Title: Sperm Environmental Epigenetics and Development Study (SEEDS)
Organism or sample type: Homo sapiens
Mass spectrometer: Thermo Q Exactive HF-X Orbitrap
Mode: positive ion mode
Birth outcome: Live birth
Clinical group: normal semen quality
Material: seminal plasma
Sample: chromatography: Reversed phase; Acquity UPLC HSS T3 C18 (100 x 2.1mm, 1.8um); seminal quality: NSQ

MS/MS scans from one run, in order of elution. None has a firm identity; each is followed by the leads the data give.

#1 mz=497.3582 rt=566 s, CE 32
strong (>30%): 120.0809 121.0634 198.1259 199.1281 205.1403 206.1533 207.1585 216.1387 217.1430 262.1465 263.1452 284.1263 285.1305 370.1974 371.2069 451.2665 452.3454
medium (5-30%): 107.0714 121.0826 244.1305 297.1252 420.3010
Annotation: Small ions: 120.0809 C8H10N+. The spectrum may be mixed.

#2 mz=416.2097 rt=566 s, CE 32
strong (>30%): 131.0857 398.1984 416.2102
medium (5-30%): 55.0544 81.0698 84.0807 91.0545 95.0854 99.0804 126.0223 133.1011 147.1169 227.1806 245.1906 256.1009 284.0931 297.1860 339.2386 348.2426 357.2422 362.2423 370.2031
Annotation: Assigned ions: 398.1984 C20H32NO5S+, 256.1009 C12H18NO3S+, 133.1011 C10H13+, 131.0857 C10H11+. Best ion formula, uncertain: C20H34NO6S+. The spectrum may be mixed.

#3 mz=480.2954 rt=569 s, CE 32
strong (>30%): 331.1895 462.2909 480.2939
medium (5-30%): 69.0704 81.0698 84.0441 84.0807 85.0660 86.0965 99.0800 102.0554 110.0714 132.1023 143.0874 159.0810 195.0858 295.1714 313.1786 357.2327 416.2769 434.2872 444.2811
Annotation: Fragment formulas: 331.1895 C20H27O4+, 132.1023 C6H14NO2+. Best ion formula, uncertain: C26H42NO7+.
